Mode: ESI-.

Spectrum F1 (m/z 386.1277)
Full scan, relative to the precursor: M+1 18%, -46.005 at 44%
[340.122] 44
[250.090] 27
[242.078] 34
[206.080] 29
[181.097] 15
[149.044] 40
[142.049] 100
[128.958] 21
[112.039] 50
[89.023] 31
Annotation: Tentative composition C13H24NO12-. Confidence 0.74. Retention time: 59 s. CE 25.
Assigned peaks: 142.049 C6H8NO3-; 149.044 C5H9O5-; 206.080 C11H12NO3-; 242.078 C11H14O6-•; 340.122 C12H22NO10- loss of CH2O2

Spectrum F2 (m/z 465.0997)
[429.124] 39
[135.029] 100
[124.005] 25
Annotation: C16H22ClN4O10-; most likely C16H22N4O10 as [M+Cl]-. No structure assigned. Another ion of the same compound would help confirm this. Confidence 0.84. Retention time: 55 s. CE 25.
Assigned peaks: 429.124 C16H21N4O10- loss of HCl

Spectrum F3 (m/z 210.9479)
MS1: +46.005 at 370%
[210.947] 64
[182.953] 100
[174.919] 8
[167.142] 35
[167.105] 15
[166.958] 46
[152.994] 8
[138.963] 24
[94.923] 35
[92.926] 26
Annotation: Likely inorganic or metal-containing ion. Confidence 0.80. Retention time: 51 s. CE 25.

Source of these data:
Organism: Mus musculus
Acquired on: Thermo Q Exactive Plus Orbitrap
Genotype: wild type
Treatment: normal diet
Time: 16 weeks
Material: liver
Method: negative mode, reversed phase C18
Sample: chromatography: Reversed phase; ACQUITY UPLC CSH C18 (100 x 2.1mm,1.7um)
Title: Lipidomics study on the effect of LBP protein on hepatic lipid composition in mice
